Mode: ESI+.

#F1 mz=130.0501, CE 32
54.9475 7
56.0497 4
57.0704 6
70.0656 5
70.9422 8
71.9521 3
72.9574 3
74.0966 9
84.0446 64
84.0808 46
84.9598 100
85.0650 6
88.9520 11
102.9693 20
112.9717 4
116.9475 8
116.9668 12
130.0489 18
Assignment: Ion formula C5H8NO3+; adduct and structure open. Much of the strong signal is not assigned to this ion. The spectrum may be mixed. Observed at 20 s.

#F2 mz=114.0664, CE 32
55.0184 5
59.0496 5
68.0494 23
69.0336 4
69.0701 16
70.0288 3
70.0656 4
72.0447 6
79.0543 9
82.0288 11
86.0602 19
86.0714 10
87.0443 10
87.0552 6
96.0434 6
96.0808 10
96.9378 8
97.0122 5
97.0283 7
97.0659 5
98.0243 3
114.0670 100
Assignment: Ion formula C4H8N3O+; adduct and structure open. The spectrum may be mixed. Observed at 20 s.

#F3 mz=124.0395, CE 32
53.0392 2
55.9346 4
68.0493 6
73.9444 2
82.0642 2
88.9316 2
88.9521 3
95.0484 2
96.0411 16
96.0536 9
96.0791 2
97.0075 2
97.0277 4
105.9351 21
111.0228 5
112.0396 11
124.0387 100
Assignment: Ion formula probably C6H6NO2+. This spectrum alone may not be enough to confirm it. The spectrum may be mixed. Observed at 20 s.

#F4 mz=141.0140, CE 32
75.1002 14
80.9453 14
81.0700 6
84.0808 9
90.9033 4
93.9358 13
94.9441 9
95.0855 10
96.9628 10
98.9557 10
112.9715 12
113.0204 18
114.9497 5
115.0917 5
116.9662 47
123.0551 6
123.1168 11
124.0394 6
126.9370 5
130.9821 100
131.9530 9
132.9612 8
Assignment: Reads as inorganic or metal-containing ion. The spectrum may be mixed. Observed at 20 s.

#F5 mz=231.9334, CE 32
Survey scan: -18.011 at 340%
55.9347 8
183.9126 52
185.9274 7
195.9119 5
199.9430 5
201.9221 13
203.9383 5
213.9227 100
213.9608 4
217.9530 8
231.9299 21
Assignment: Reads as inorganic or metal-containing ion. Observed at 20 s.

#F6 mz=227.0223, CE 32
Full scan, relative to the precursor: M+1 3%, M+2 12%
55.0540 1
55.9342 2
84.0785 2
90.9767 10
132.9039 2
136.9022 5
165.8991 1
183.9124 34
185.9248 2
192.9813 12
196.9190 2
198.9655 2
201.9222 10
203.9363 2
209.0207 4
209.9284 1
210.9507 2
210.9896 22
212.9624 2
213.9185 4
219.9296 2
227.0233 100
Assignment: Reads as inorganic or metal-containing ion. Observed at 20 s.

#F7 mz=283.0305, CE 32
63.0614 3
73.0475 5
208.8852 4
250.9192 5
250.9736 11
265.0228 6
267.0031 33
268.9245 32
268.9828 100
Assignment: Reads as inorganic or metal-containing ion. The spectrum may be mixed. Observed at 20 s.

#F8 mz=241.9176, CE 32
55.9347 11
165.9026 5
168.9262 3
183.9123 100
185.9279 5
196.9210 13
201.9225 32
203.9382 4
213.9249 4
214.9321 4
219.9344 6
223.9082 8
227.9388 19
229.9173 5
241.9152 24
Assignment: Reads as inorganic or metal-containing ion. The spectrum may be mixed. Observed at 21 s.

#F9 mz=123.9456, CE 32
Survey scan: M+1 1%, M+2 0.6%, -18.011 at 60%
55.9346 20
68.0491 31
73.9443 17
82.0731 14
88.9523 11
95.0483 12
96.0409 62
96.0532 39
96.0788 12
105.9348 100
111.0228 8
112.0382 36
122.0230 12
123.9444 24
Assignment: Reads as iron adduct ion (FeH4O4+). Observed at 21 s.

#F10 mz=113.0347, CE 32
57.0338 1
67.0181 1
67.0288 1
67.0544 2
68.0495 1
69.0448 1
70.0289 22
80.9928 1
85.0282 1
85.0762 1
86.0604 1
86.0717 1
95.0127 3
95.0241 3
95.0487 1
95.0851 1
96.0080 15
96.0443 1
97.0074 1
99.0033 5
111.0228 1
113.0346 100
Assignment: Tentatively Uracil, O=c1cc[nH]c(=O)[nH]1 (C4H4N2O2, [M+H]+). The spectrum may be mixed. Observed at 21 s.
Fragment ions: 57.0338 = C3H5O+ loss of CN2O; 67.0288 = C3H3N2+ loss of CH2O2; 69.0448 = C3H5N2+ loss of CO2; 70.0289 = C3H4NO+ loss of HNCO; 95.0241 = C4H3N2O+ loss of H2O; 96.0080 = C4H2NO2+ loss of NH3; 113.0346 = C4H5N2O2+ precursor
Chance of each structure for C4H4N2O2 [M+H]+: 0.67 Uracil, O=c1cc[nH]c(=O)[nH]1; 0.33 something else

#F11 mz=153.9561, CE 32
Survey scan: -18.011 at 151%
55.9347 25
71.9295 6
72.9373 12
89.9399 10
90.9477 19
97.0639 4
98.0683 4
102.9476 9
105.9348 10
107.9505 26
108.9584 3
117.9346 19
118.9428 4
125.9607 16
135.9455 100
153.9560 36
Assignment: Reads as iron adduct ion (FeC2H5NO2Na+). Observed at 21 s.

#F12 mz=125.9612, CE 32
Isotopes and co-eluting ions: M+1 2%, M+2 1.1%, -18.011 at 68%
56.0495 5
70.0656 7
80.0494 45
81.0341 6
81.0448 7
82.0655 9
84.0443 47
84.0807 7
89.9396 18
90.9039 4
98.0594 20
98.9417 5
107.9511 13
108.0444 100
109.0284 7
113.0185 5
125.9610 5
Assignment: Precursor loses H2O to 107.9511, 2 H2O to 89.9396. Observed at 21 s.

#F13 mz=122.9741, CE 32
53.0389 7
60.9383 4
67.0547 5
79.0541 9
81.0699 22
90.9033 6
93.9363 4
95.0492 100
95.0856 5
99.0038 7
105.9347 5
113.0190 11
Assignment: Not annotated. The spectrum may be mixed. Observed at 21 s.

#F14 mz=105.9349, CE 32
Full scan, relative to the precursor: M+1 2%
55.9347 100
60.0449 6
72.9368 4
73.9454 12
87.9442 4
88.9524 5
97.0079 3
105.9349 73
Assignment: Reads as inorganic or metal-containing ion. Observed at 21 s.

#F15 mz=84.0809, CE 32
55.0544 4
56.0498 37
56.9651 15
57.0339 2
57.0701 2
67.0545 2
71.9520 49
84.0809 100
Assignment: Ion formula C5H10N+; adduct and structure open. This scan alone may not settle the call. The spectrum may be mixed. Observed at 21 s.

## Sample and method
Source: Homo sapiens
Mass spectrometer: Thermo Q Exactive HF-X Orbitrap
Study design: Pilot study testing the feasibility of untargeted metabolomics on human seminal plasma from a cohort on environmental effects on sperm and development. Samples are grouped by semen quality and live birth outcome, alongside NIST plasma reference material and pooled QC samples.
Sample: clinical group: low semen quality; birth outcome: Not-live birth; material: seminal plasma; chromatography: Reversed phase; Acquity UPLC HSS T3 C18 (100 x 2.1mm, 1.8um); seminal quality: LSQ
Dataset: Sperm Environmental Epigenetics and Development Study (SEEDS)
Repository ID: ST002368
